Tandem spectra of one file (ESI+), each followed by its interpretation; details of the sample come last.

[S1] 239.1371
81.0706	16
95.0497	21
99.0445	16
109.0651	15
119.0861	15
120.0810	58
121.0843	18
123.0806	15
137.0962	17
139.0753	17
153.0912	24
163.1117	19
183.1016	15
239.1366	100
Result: Low-mass fragments fit 99.0445 C5H7O2+, 81.0706 C6H9+. Elutes at 2.8 min.

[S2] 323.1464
95.0861	3	C7H11+
99.0444	4	C5H7O2+
107.0859	3	C8H11+
109.0653	3	C7H9O+
114.0666	10
123.0806	3	C8H11O+
127.0754	2	C7H11O2+
137.0460	11
137.0961	3	C9H13O+
149.0961	3	C10H13O+
207.1379	2	C13H19O2+
305.1360	18	C15H22NaO5+ loss of H2O
306.1394	4
323.1462	100	C15H24NaO6+ precursor
Result: Best ion formula, uncertain: C15H24NaO6+. This scan alone may not settle the call. Confidence 0.72. Elutes at 2.8 min.

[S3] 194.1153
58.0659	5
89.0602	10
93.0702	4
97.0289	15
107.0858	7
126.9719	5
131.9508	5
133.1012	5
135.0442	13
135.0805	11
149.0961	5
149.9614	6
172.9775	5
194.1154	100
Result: Low-mass fragments fit 89.0602 C4H9O2+. Elutes at 2.8 min.

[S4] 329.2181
70.0658	13	C4H8N+
95.0860	15	C7H11+
99.0446	8	C5H7O2+
137.0598	13	C8H9O2+
137.0961	9	C9H13O+
151.0754	32	C9H11O2+
155.1067	34	C9H15O2+
158.0925	23	C6H12N3O2+
175.1190	26	C6H15N4O2+
189.0909	11	C12H13O2+
227.1066	9
255.1016	11
287.1274	11
329.2182	100	C15H29N4O4+ precursor
Result: Ion C15H29N4O4+, likely [M+H]+ of C15H28N4O4; structure open. Likely class: Carboxylic acids and derivatives. This scan alone may not settle the call. Confidence 0.87. Elutes at 2.8 min.

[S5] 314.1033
73.0291	13	C3H5O2+
80.0550	6
89.0603	55	C4H9O2+
102.0680	12
133.0860	24	C6H13O3+
144.0091	24
149.0598	5	C9H9O2+
177.1121	8	C8H17O4+
193.0838	13	C9H14NaO3+
209.1172	5	C12H17O3+
225.0559	7	C9H14NaO3S+ loss of C3H7NO2
269.0816	9
296.0926	33
314.1032	100	C12H21NNaO5S+ precursor
Result: Ion C12H21NNaO5S+, likely [M+Na]+ of C12H21NO5S; structure open. This scan alone may not settle the call. Confidence 0.89. Elutes at 2.8 min.

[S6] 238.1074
83.0222	6
95.0496	7	C6H7O+
105.0703	6	C8H9+
109.0652	16	C7H9O+
120.0810	100	C8H10N+
121.0843	10
123.0804	8	C8H11O+
141.0908	5	C8H13O2+ loss of C4H3NO2
153.0910	26	C9H13O2+ loss of C3H3NO2
161.0959	10	C11H13O+ loss of CH3NO3
163.1117	7	C11H15O+ loss of CHNO3
166.0863	7	C9H12NO2+ loss of C3H4O2
192.1020	38	C11H14NO2+ loss of CH2O2
221.1178	9
Result: [M+H]+ of C12H15NO4; best candidate, uncertain: N-lactoyl-phenylalanine, CC(O)C(=O)NC(Cc1ccccc1)C(=O)O. Confidence 0.52. Elutes at 2.8 min.
Structure candidates for C12H15NO4 [M+H]+, most likely first: N-lactoyl-phenylalanine, CC(O)C(=O)NC(Cc1ccccc1)C(=O)O 52%; 2-hydroxypropanoyl (2S)-2-amino-3-phenylpropanoate, CC(O)C(=O)OC(=O)C(N)Cc1ccccc1 4%; not listed 44%

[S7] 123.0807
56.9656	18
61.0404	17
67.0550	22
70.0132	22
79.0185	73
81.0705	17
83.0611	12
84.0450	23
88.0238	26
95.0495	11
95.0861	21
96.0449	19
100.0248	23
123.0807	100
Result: Ion C8H11O+, likely [M+H]+ of C8H10O; structure open. Elutes at 2.8 min.

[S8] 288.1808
90.9772	15
95.0496	37	C6H7O+
99.0446	16	C5H7O2+
109.1016	50	C8H13+
123.0807	11	C8H11O+
127.1119	61	C8H15O+
133.1015	12	C10H13+
151.1118	22	C10H15O+
167.1068	32	C10H15O2+
191.1432	17	C13H19O+ loss of CH7NO4
209.1537	56	C13H21O2+ loss of CH5NO3
225.1488	11	C13H21O3+ loss of CH5NO2
227.1641	100	C13H23O3+ loss of CH3NO2
253.1435	12	C14H21O4+ loss of H2O + NH3
Result: Ion C14H26NO5+, likely [M+NH4]+ of C14H22O5; structure open. Confidence 0.77. Elutes at 2.8 min.

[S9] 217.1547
61.0404	41
67.0550	23	C5H7+
93.0704	24	C7H9+
95.0860	95	C7H11+
109.1015	53	C8H13+
113.0964	49	C7H13O+
121.1014	34	C9H13+ loss of CH8N2O3
139.1118	100	C9H15O+ loss of CH6N2O2
155.1066	43	C9H15O2+ loss of CH6N2O
156.1384	15	C9H18NO+ loss of CH3NO2
157.1224	28	C9H17O2+ loss of CH4N2O
173.1173	52	C9H17O3+ loss of CH4N2
181.1335	20	C10H17N2O+ loss of 2 H2O
217.1547	30	C10H21N2O3+ precursor
Result: Ion C10H21N2O3+, likely [M+H]+ of C10H20N2O3; structure open. This scan alone may not settle the call. Confidence 0.74. Elutes at 2.8 min.

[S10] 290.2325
107.0860	12	C8H11+
109.1015	61	C8H13+
122.0273	31
123.0808	15	C8H11O+
127.1119	61	C8H15O+
151.1118	24	C10H15O+
153.0911	12	C9H13O2+
171.1015	13
191.1432	15	C13H19O+ loss of C2H13NO3
203.0737	16
209.1537	59	C13H21O2+ loss of C2H11NO2
227.1641	100	C13H23O3+ loss of C2H9NO
228.1675	18
231.0629	13
Result: Ion C15H32NO4+, likely [M+NH4]+ of C15H28O4; structure open. Confidence 0.83. Elutes at 2.8 min.

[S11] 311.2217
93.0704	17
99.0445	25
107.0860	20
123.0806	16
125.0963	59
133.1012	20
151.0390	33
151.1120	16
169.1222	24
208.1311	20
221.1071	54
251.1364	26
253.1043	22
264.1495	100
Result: Low-mass fragments fit 151.1120 C10H15O+, 133.1012 C10H13+, 125.0963 C8H13O+, 123.0806 C8H11O+, 107.0860 C8H11+, 99.0445 C5H7O2+, 93.0704 C7H9+. Elutes at 2.8 min.

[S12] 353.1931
93.0703	6	C7H9+
95.0860	9	C7H11+
99.0444	3	C5H7O2+
99.0809	2	C6H11O+
109.0652	2	C7H9O+
113.0964	8	C7H13O+
121.1015	4	C9H13+
137.0458	2	C4H9O5+
139.1117	11	C9H15O+
157.1224	13	C9H17O2+
192.0650	3
293.1721	12
294.1757	3
353.1935	100	C17H30NaO6+ precursor
Result: Best ion formula, uncertain: C17H30NaO6+. Confidence 0.56. Elutes at 2.8 min.

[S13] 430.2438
81.0704	9	C6H9+
84.0813	4	C5H10N+ tetrahydropyridinium (piperidine type)
89.0604	3
99.0445	5	C5H7O2+
102.0917	7	C5H12NO+
115.0392	13	C5H7O3+ (*C(=O)CCC(=O)OC)
123.0805	4	C8H11O+
123.1171	30	C9H15+
124.1203	4
159.0652	30	C7H11O4+ (*CCOC(=O)CCC(=O)OC)
216.1230	100	C10H18NO4+
217.1266	12
242.1384	4
430.2440	26	C21H36NO8+ precursor
Result: Likely COC(=O)CCC(=O)OCCN1C(C)(C)CC(OC(=O)CCC(=O)OC)CC1(C)C (C21H35NO8, [M+H]+). Confidence 0.77. Elutes at 2.9 min.
Structure candidates for C21H35NO8 [M+H]+, most likely first: COC(=O)CCC(=O)OCCN1C(C)(C)CC(OC(=O)CCC(=O)OC)CC1(C)C 77%; not listed 23%

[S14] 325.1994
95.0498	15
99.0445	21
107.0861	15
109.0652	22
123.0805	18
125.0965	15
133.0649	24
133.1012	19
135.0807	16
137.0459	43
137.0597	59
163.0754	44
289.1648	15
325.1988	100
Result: Low-mass fragments fit 137.0459 C5H5N4O+, 135.0807 C9H11O+, 133.1012 C10H13+, 133.0649 C9H9O+, 125.0965 C8H13O+, 123.0805 C8H11O+, 109.0652 C7H9O+, 107.0861 C8H11+, 99.0445 C5H7O2+, 95.0498 C6H7O+. Elutes at 2.9 min.

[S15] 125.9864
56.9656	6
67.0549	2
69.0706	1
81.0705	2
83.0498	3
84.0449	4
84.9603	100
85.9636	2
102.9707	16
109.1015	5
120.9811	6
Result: Likely calcium adduct ion: CaC3H4NO2+. Confidence 0.65. Elutes at 2.9 min.

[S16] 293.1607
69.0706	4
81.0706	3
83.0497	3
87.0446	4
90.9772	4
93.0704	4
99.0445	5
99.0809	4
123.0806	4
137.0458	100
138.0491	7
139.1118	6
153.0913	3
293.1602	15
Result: Ranked ion formulas (unconfirmed): C14H21N4O3+, score 0.44. Low-mass fragments fit 139.1118 C9H15O+, 137.0458 C5H5N4O+. Elutes at 2.9 min.

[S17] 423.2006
103.0546	3
105.0702	3
107.0496	4	C7H7O+
131.0493	7	C9H7O+
133.0649	6	C9H9O+
147.0439	3
161.0594	6	C10H9O2+
163.0754	15	C10H11O2+
164.0791	3
167.0703	100	C9H11O3+
168.0738	12
181.0860	4
193.0860	18	C11H13O3+
423.2025	6	C22H31O8+ precursor
Result: [M+H]+ of C22H30O8; best candidate, uncertain: 5,5'-Dimethoxysecoisolariciresinol, COc1cc(CC(CO)C(CO)Cc2cc(OC)c(O)c(OC)c2)cc(OC)c1O. Confidence 0.55. Elutes at 2.9 min.
Structure candidates for C22H30O8 [M+H]+, most likely first: 5,5'-Dimethoxysecoisolariciresinol, COc1cc(CC(CO)C(CO)Cc2cc(OC)c(O)c(OC)c2)cc(OC)c1O 55%; COc1cc(CC(O)C(O)CC(O)CCc2cc(OC)c(O)c(OC)c2)ccc1O 4%; not listed 41%

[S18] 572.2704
131.0492	4	C9H7O+
151.0754	4
161.0597	6	C10H9O2+
163.0753	19	C10H11O2+
167.0702	100	C9H11O3+
168.0736	10
179.0702	4	C10H11O3+
181.0859	10	C10H13O3+
193.0859	22	C11H13O3+
233.1172	4	C14H17O3+
355.1538	9
387.1802	5
405.1906	13
406.1944	4
Result: Tentatively Ssioriside, COc1cc(CC(CO)C(COC2OCC(O)C(O)C2O)Cc2cc(OC)c(O)c(OC)c2)cc(OC)c1O or a related isomer (C27H38O12, [M+NH4]+). Likely class: Lignan glycosides. Confidence 0.69. Elutes at 2.9 min.
Structure candidates for C27H38O12 [M+NH4]+, most likely first: Ssioriside, COc1cc(CC(CO)C(COC2OCC(O)C(O)C2O)Cc2cc(OC)c(O)c(OC)c2)cc(OC)c1O 69%; not listed 31%

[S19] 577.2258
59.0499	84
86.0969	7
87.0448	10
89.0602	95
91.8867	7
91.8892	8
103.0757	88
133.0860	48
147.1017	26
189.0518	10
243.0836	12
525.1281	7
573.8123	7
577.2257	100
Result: Low-mass fragments fit 147.1017 C7H15O3+, 133.0860 C6H13O3+, 103.0757 C5H11O2+, 89.0602 C4H9O2+, 87.0448 C4H7O2+, 86.0969 C5H12N+. Elutes at 2.9 min.

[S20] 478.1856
76.0222	46	C2H6NS+
99.0809	13	C6H11O+
130.0500	16	C5H8NO3+
135.0805	16	C9H11O+
153.0910	19	C9H13O2+
162.0219	40	C5H8NO3S+
179.0484	40
203.0735	22
210.0947	13	C11H16NOS+
228.1052	38	C11H18NO2S+
246.1157	16
313.1215	26
331.1320	100
332.1352	16
Result: Ion C19H32N3O9S+, likely [M+H]+ of C19H31N3O9S; structure open. Confidence 0.98. Elutes at 2.9 min.
Structure candidates for C19H31N3O9S [M+H]+, most likely first: CCCCCC(=O)C(CC(=O)O)SCC(NC(=O)CCC(N)C(=O)O)C(=O)NCC(=O)O (in silico) 5%; NC(CCC(=O)NC(CSC1CC(=O)OC1CCCCCO)C(=O)NCC(=O)O)C(=O)O (in silico) 4%; CCCCCC(=O)CC(SCC(NC(=O)CCC(N)C(=O)O)C(=O)NCC(=O)O)C(=O)O (in silico) 3%; not listed 88%

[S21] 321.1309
57.0707	8	C4H9+
61.0404	13
69.0342	6	C4H5O+
69.0706	40	C5H9+
83.0861	17	C6H11+
97.1016	11	C7H13+
125.0963	14	C8H13O+
137.0457	9	C4H9O5+
143.1430	18	C9H19O+
171.1012	8	C9H15O3+
189.1120	17	C9H17O4+
227.1278	34	C12H19O4+ loss of C3H3NaO2
245.1385	25	C12H21O5+ loss of C3HNaO
321.1310	100	C15H22NaO6+ precursor
Result: Ion C15H22NaO6+, likely [M+Na]+ of C15H22O6; structure open. Another ion of the same compound would help confirm this. Confidence 0.78. Elutes at 2.9 min.

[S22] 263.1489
55.0550	18	C4H7+
67.0550	11	C5H7+
83.0861	22	C6H11+
97.1016	72	C7H13+
107.0859	20	C8H11+
113.0600	14	C6H9O2+
125.0963	94	C8H13O+
153.0910	11	C9H13O2+
171.1016	40	C9H15O3+ loss of C3H8O3
189.1121	78	C9H17O4+ loss of C3H6O2
227.1277	100	C12H19O4+ loss of 2 H2O
228.1314	14
245.1383	63	C12H21O5+ loss of H2O
246.1416	11
Result: Probably MG 9:1;O2, C12H22O6, as [M+H]+. Confidence 0.78. Elutes at 2.9 min.

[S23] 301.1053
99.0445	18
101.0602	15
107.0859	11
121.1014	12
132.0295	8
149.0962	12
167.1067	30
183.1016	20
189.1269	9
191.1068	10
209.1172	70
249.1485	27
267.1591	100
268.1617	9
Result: Low-mass fragments fit 149.0962 C10H13O+, 121.1014 C9H13+, 107.0859 C8H11+, 101.0602 C5H9O2+, 99.0445 C5H7O2+. Elutes at 2.9 min.

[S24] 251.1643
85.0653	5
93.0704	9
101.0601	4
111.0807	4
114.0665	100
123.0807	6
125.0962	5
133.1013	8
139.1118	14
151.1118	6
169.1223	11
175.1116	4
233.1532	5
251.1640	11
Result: Ion formula C15H23O3+; adduct and structure open. Elutes at 2.9 min.

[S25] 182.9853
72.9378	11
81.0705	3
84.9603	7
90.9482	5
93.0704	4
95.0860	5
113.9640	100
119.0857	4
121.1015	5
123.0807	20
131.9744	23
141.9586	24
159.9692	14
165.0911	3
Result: Reads as inorganic or metal-containing ion. Confidence 0.80. Elutes at 3.0 min.

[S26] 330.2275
99.0445	9	C5H7O2+
109.0651	11	C7H9O+
123.0806	10	C8H11O+
149.0598	18	C9H9O2+
151.0754	10	C9H11O2+
167.1068	11	C10H15O2+
167.1431	11	C11H19O+
169.1222	14	C10H17O2+
209.1172	38
249.1486	14	C15H21O3+ loss of C2H11NO2
251.1639	30
267.1591	100	C15H23O4+ loss of C2H9NO
268.1626	12
330.2276	14	C17H32NO5+ precursor
Result: Ion C17H32NO5+, likely [M+NH4]+ of C17H28O5; structure open. Confidence 0.81. Elutes at 3.0 min.
Structure candidates for C17H28O5 [M+NH4]+, most likely first: Arteether, CCOC1OC2OC3(C)CCC4C(C)CCC(C1C)C24OO3 22%; not listed 78%

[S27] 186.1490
67.0550	50	C5H7+
71.0499	19	C4H7O+
81.0705	100	C6H9+
84.9603	22
85.0654	34	C5H9O+
91.0547	11	C7H7+ loss of C3H13NO2
109.1015	14	C8H13+ loss of C2H7NO2
116.9974	9
123.1171	35	C9H15+ loss of CH5NO2
133.1013	33	C10H13+ loss of 2 H2O + NH3
144.9921	8
151.1118	24	C10H15O+ loss of H2O + NH3
163.0027	11
169.1223	16	C10H17O2+ loss of NH3
Result: Ion C10H20NO2+, likely [M+NH4]+ of C10H16O2; structure open. Confidence 0.78. Elutes at 3.0 min.

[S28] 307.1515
69.0706	2	C5H9+
85.0653	3	C5H9O+
95.0494	3	C6H7O+
95.0860	3	C7H11+
97.0652	2	C6H9O+
99.0444	6	C5H7O2+
107.0858	2	C8H11+
109.0651	3	C7H9O+
123.0806	3	C8H11O+
133.1012	2	C10H13+
153.0407	17
163.1117	3	C11H15O+
289.1414	4	C15H22NaO4+ loss of H2O
307.1513	100	C15H24NaO5+ precursor
Result: Best ion formula, uncertain: C15H24NaO5+. This scan alone may not settle the call. Confidence 0.84. Elutes at 3.0 min.

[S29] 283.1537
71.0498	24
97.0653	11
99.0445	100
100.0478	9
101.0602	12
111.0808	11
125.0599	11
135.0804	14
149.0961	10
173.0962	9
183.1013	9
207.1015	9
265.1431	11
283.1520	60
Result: Ranked ion formulas (unconfirmed): C15H23O5+, score 0.89. The first would be C15H22O5 as [M+H]+. Under C15H23O5+: fragments: 207.1015 C12H15O3+, 183.1013 C10H15O3+, 173.0962 C12H13O+, 149.0961 C10H13O+, 135.0804 C9H11O+, 125.0599 C7H9O2+, 111.0808 C7H11O+, 101.0602 C5H9O2+, 99.0445 C5H7O2+, 97.0653 C6H9O+, 71.0498 C4H7O+. Mass differences fit H2O to 265.1431. Elutes at 3.0 min.

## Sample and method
Organism listed for the study: Homo sapiens
MS platform: Q Exactive
Study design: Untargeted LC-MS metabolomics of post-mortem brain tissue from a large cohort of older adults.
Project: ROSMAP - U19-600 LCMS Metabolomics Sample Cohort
